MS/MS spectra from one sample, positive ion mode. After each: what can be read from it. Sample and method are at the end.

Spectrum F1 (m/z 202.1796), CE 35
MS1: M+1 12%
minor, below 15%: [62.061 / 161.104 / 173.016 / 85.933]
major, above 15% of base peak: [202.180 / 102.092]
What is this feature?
Likely 4-Hydroxy-1-(2-hydroxyethyl)-2,2,6,6-tetramethylpiperidine, CC1(C)CC(O)CC(C)(C)N1CCO (C11H23NO2, [M+H]+). RT 18.2 min.
Chance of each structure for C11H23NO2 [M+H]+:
  0.77 4-Hydroxy-1-(2-hydroxyethyl)-2,2,6,6-tetramethylpiperidine, CC1(C)CC(O)CC(C)(C)N1CCO
  0.23 something else
Assigned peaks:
  62.061 = C2H8NO+ loss of C9H16O
  102.092 = C5H12NO+ loss of C6H12O
  202.180 = precursor

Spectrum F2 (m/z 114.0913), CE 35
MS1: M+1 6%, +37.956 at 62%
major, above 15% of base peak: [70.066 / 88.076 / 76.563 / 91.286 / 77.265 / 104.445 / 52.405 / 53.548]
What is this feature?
Likely formula C6H11NO ([M+H]+, ion C6H12NO+). Much of the strong signal is not assigned to this ion. RT 18.3 min.

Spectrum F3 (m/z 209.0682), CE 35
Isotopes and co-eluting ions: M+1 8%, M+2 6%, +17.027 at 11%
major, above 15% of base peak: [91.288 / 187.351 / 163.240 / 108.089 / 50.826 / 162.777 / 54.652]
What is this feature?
Tentative composition C8H14KN2O2+. Another ion of the same compound would help confirm this. Much of the strong signal is not assigned to this ion. RT 18.3 min.

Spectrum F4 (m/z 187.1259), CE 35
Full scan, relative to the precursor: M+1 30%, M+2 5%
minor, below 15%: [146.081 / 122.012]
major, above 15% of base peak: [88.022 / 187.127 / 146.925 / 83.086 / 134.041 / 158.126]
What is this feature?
Low-mass fragments fit 83.086 C6H11+. RT 18.3 min.

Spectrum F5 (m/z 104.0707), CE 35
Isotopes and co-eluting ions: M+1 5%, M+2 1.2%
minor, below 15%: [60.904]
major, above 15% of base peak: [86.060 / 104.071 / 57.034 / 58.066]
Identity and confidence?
[M+H]+ of C4H9NO2; best candidate, uncertain: 3-aminoisobutanoic acid, CC(CN)C(=O)O. RT 18.3 min.
Chance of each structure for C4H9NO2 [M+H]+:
  0.62 3-aminoisobutanoic acid, CC(CN)C(=O)O
  0.38 something else
Assigned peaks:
  57.034 = C3H5O+ loss of CH5NO
  58.066 = C3H8N+ loss of CH2O2
  86.060 = C4H8NO+ loss of H2O
  104.071 = precursor

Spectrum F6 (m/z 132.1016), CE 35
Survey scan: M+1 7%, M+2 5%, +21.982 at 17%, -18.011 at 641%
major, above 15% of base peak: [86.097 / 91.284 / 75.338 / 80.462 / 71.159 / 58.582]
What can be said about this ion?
Composition C6H14NO2+; not identified further. A better scan would help confirm this. Much of the strong signal is not assigned to this ion. RT 18.4 min.

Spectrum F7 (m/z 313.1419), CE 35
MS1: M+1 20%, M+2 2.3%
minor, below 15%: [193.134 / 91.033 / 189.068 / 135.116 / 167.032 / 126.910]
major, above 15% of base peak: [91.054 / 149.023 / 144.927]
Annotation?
Likely Benzyl butyl phthalate, CCCCOC(=O)c1ccccc1C(=O)OCc1ccccc1 or a close isomer (C19H20O4, [M+H]+). Likely class: Benzene and substituted derivatives. RT 18.4 min.
Chance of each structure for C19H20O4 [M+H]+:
  0.85 Benzyl butyl phthalate, CCCCOC(=O)c1ccccc1C(=O)OCc1ccccc1
  0.15 something else
Assigned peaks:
  91.054 = C7H7+
  149.023 = C8H5O3+ loss of C11H16O

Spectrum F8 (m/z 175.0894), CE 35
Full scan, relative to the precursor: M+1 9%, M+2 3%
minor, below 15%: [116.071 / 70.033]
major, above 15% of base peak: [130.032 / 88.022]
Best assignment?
[M+H]+ of C7H14N2OS; best candidate, uncertain: N,N-dimethylmorpholine-4-carbothioamide, CN(C)C(=S)N1CCOCC1. RT 18.4 min.
Chance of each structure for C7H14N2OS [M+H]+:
  0.59 N,N-dimethylmorpholine-4-carbothioamide, CN(C)C(=S)N1CCOCC1
  0.41 something else
Assigned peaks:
  88.022 = C3H6NS+ loss of C4H9NO
  130.032 = C5H8NOS+ loss of C2H7N

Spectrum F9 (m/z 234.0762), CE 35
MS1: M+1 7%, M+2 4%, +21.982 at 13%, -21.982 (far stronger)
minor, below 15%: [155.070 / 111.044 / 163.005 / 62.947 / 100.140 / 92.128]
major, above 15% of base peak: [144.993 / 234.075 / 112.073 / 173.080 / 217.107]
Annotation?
[M+Na]+ of C7H17NO4S; best candidate, uncertain: C[N+](C)(CCO)CCCS(=O)(=O)[O-]. Likely class: Organic sulfonic acids and derivatives. RT 18.6 min.
Chance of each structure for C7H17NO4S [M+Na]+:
  0.59 C[N+](C)(CCO)CCCS(=O)(=O)[O-]
  0.41 something else
Assigned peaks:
  111.044 = C6H7O2+ loss of CH10NNaO2S
  112.073 = C4H11NNaO+ loss of C3H6O3S
  144.993 = C3H6NaO3S+ loss of C4H11NO
  234.075 = precursor

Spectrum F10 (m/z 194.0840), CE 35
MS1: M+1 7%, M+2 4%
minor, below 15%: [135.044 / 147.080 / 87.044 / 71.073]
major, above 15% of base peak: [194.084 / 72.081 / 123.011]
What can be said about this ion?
Tentative composition C7H16NO3S+. RT 18.6 min.
Assigned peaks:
  72.081 = C4H10N+ loss of C3H6O3S
  87.044 = C4H7O2+ loss of C3H9NOS
  123.011 = C3H7O3S+ loss of C4H9N
  194.084 = precursor

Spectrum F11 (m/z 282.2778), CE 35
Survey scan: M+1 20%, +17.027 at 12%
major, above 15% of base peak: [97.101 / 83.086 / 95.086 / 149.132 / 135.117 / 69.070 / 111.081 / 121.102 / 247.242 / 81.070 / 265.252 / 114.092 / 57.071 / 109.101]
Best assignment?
Likely formula C18H35NO ([M+H]+, ion C18H36NO+). Likely class: Fatty Acyls. RT 18.6 min.
Assigned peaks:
  57.071 = C4H9+
  69.070 = C5H9+
  81.070 = C6H9+
  83.086 = C6H11+ loss of C12H25NO
  95.086 = C7H11+ loss of C11H25NO
  97.101 = C7H13+ loss of C11H23NO
  109.101 = C8H13+ loss of C10H23NO
  111.081 = C7H11O+ loss of C11H25N
  114.092 = C6H12NO+ loss of C12H24
  121.102 = C9H13+ loss of C9H23NO
  135.117 = C10H15+ loss of C8H21NO
  149.132 = C11H17+ loss of C7H19NO
  247.242 = C18H31+ loss of H2O + NH3
  265.252 = C18H33O+ loss of NH3

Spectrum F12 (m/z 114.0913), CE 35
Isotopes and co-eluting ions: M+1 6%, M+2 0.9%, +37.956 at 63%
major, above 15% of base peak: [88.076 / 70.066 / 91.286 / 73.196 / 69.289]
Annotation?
Likely formula C6H11NO ([M+H]+, ion C6H12NO+). RT 18.7 min.
Chance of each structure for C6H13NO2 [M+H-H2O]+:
  0.16 4-(2-Hydroxyethyl)morpholine, OCCN1CCOCC1
  0.84 something else
Assigned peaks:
  70.066 = C4H8N+ loss of C2H4O
  88.076 = C4H10NO+ loss of C2H2

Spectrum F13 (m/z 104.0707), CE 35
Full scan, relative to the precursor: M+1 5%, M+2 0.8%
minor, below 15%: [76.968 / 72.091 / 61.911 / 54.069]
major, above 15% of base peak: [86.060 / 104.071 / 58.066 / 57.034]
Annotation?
[M+H]+ of C4H9NO2; best candidate, uncertain: 3-aminoisobutanoic acid, CC(CN)C(=O)O. RT 18.8 min.
Chance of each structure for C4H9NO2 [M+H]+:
  0.61 3-aminoisobutanoic acid, CC(CN)C(=O)O
  0.39 something else
Assigned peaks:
  57.034 = C3H5O+ loss of CH5NO
  58.066 = C3H8N+ loss of CH2O2
  86.060 = C4H8NO+ loss of H2O
  104.071 = precursor

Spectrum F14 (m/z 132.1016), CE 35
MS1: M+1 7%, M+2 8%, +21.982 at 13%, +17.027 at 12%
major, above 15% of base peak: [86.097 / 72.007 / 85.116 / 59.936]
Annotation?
Likely formula C6H13NO2 ([M+H]+, ion C6H14NO2+). Likely class: Carboxylic acids and derivatives. RT 18.8 min.
Chance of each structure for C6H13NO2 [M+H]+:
  0.27 Isoleucine, CCC(C)C(N)C(=O)O
  0.06 Leucine, CC(C)CC(N)C(=O)O
  0.67 something else
Assigned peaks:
  86.097 = C5H12N+ loss of CH2O2

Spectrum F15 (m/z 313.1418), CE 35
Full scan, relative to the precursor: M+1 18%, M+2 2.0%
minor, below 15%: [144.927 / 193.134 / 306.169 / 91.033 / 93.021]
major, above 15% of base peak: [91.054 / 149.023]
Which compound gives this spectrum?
Likely Benzyl butyl phthalate, CCCCOC(=O)c1ccccc1C(=O)OCc1ccccc1 or a close isomer (C19H20O4, [M+H]+). Likely class: Benzene and substituted derivatives. RT 18.8 min.
Chance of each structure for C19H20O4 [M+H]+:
  0.86 Benzyl butyl phthalate, CCCCOC(=O)c1ccccc1C(=O)OCc1ccccc1
  0.14 something else
Assigned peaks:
  91.054 = C7H7+
  149.023 = C8H5O3+ loss of C11H16O

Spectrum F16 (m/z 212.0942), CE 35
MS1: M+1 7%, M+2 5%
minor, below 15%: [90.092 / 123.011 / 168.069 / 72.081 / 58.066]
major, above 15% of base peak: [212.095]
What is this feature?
Composition C7H18NO4S+; not identified further. Likely class: Organic sulfonic acids and derivatives. RT 18.9 min.
Chance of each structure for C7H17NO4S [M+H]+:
  0.30 C[N+](C)(CCO)CCCS(=O)(=O)[O-]
  0.70 something else
Assigned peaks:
  58.066 = C3H8N+ loss of C4H10O4S
  72.081 = C4H10N+ loss of C3H8O4S
  90.092 = C4H12NO+ loss of C3H6O3S
  123.011 = C3H7O3S+ loss of C4H11NO
  168.069 = C5H14NO3S+ loss of C2H4O
  212.095 = precursor

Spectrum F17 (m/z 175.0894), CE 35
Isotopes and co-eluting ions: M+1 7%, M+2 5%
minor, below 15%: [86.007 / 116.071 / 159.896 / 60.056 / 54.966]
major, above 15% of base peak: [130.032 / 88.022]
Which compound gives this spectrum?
Tentative composition C7H15N2OS+. RT 18.9 min.
Assigned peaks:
  86.007 = C3H4NS+ loss of C4H11NO
  88.022 = C3H6NS+ loss of C4H9NO
  130.032 = C5H8NOS+ loss of C2H7N

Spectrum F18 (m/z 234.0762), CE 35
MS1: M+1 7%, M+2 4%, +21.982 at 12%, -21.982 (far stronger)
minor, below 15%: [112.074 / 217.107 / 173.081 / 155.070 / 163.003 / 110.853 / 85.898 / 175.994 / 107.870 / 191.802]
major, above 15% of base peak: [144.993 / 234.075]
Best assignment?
[M+Na]+ of C7H17NO4S; best candidate, uncertain: C[N+](C)(CCO)CCCS(=O)(=O)[O-]. Likely class: Organic sulfonic acids and derivatives. RT 18.9 min.
Chance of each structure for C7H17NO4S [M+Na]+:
  0.58 C[N+](C)(CCO)CCCS(=O)(=O)[O-]
  0.42 something else
Assigned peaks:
  112.074 = C4H11NNaO+ loss of C3H6O3S
  144.993 = C3H6NaO3S+ loss of C4H11NO
  163.003 = C3H8NaO4S+ loss of C4H9N
  234.075 = precursor

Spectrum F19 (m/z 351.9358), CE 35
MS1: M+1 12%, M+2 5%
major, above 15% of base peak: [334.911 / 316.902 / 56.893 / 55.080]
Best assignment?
Reads as inorganic or metal-containing ion. RT 18.9 min.

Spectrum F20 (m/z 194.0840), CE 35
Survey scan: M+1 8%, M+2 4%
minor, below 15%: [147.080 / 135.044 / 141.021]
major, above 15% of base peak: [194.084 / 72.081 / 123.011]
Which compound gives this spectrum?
Tentative composition C7H16NO3S+. RT 19.0 min.
Assigned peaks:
  72.081 = C4H10N+ loss of C3H6O3S
  123.011 = C3H7O3S+ loss of C4H9N
  194.084 = precursor

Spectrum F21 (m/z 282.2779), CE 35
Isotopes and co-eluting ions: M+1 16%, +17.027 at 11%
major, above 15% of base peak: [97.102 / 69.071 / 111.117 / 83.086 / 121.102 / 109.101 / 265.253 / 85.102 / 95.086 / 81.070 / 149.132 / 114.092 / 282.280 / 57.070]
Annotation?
Likely formula C18H35NO ([M+H]+, ion C18H36NO+). Likely class: Fatty Acyls. RT 19.0 min.
Assigned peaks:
  57.070 = C4H9+
  69.071 = C5H9+
  81.070 = C6H9+
  83.086 = C6H11+ loss of C12H25NO
  85.102 = C6H13+ loss of C12H23NO
  95.086 = C7H11+ loss of C11H25NO
  97.102 = C7H13+ loss of C11H23NO
  109.101 = C8H13+ loss of C10H23NO
  111.117 = C8H15+ loss of C10H21NO
  114.092 = C6H12NO+ loss of C12H24
  121.102 = C9H13+ loss of C9H23NO
  149.132 = C11H17+ loss of C7H19NO
  265.253 = C18H33O+ loss of NH3
  282.280 = precursor

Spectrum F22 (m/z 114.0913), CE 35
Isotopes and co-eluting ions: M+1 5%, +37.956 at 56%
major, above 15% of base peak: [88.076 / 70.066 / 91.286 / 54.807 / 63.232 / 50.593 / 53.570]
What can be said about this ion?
Likely formula C6H11NO ([M+H]+, ion C6H12NO+). RT 19.1 min.
Chance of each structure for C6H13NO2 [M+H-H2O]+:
  0.16 4-(2-Hydroxyethyl)morpholine, OCCN1CCOCC1
  0.84 something else
Assigned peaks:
  70.066 = C4H8N+ loss of C2H4O
  88.076 = C4H10NO+ loss of C2H2

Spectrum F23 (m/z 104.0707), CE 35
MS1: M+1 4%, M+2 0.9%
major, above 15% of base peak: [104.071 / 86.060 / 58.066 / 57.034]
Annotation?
[M+H]+ of C4H9NO2; best candidate, uncertain: 3-aminoisobutanoic acid, CC(CN)C(=O)O. RT 19.1 min.
Chance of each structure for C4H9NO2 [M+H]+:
  0.62 3-aminoisobutanoic acid, CC(CN)C(=O)O
  0.38 something else
Assigned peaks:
  57.034 = C3H5O+ loss of CH5NO
  58.066 = C3H8N+ loss of CH2O2
  86.060 = C4H8NO+ loss of H2O
  104.071 = precursor

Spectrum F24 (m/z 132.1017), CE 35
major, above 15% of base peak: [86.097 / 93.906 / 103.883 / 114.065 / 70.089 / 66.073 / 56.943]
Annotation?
Likely formula C6H13NO2 ([M+H]+, ion C6H14NO2+). Much of the strong signal is not assigned to this ion. The spectrum may be mixed. RT 19.2 min.

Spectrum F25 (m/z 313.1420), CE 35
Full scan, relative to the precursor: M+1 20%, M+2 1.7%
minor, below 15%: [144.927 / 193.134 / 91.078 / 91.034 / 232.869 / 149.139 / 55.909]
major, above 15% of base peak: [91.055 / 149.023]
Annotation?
Likely Benzyl butyl phthalate, CCCCOC(=O)c1ccccc1C(=O)OCc1ccccc1 or a close isomer (C19H20O4, [M+H]+). Likely class: Benzene and substituted derivatives. RT 19.2 min.
Chance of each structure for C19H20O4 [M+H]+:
  0.86 Benzyl butyl phthalate, CCCCOC(=O)c1ccccc1C(=O)OCc1ccccc1
  0.14 something else
Assigned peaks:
  91.055 = C7H7+
  149.023 = C8H5O3+ loss of C11H16O

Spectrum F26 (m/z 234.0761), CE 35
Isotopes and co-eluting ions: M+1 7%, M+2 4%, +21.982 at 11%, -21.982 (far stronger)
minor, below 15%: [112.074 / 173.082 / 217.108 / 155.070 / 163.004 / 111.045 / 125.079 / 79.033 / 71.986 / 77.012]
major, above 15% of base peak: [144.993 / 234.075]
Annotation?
[M+Na]+ of C7H17NO4S; best candidate, uncertain: C[N+](C)(CCO)CCCS(=O)(=O)[O-]. Likely class: Organic sulfonic acids and derivatives. RT 19.3 min.
Chance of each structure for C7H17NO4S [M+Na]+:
  0.59 C[N+](C)(CCO)CCCS(=O)(=O)[O-]
  0.41 something else
Assigned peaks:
  112.074 = C4H11NNaO+ loss of C3H6O3S
  144.993 = C3H6NaO3S+ loss of C4H11NO
  234.075 = precursor

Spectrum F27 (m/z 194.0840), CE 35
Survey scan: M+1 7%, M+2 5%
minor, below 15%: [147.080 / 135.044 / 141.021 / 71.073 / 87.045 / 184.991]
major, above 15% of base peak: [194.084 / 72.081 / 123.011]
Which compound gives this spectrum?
Tentative composition C7H16NO3S+. RT 19.4 min.
Assigned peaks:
  72.081 = C4H10N+ loss of C3H6O3S
  87.045 = C4H7O2+ loss of C3H9NOS
  123.011 = C3H7O3S+ loss of C4H9N
  194.084 = precursor

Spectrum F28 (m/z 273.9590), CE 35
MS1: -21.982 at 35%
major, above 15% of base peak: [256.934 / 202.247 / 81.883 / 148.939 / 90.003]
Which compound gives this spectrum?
Tentative composition C6H5KNO9+. A better scan would help confirm this. Much of the strong signal is not assigned to this ion. RT 19.4 min.

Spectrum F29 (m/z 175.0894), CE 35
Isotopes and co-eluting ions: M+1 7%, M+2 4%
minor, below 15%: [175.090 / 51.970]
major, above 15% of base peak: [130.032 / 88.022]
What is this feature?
Tentative composition C7H15N2OS+. RT 19.4 min.
Chance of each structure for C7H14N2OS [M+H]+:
  0.33 N,N-dimethylmorpholine-4-carbothioamide, CN(C)C(=S)N1CCOCC1
  0.67 something else
Assigned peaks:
  88.022 = C3H6NS+ loss of C4H9NO
  130.032 = C5H8NOS+ loss of C2H7N
  175.090 = precursor

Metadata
Species: Mus musculus
MS platform: Thermo Q Exactive Orbitrap
Preparation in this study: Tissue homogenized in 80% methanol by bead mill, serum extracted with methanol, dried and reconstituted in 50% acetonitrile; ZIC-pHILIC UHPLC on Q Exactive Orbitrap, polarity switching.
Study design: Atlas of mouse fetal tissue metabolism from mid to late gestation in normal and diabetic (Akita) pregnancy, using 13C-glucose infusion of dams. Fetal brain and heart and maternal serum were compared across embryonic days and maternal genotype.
Material: maternal serum
Time: embryonic day 12
Genotype: wild type dam
Health: normal pregnancy (euglycemic)
Treatment: 13C-glucose infusion of dam for 3 hours
Study: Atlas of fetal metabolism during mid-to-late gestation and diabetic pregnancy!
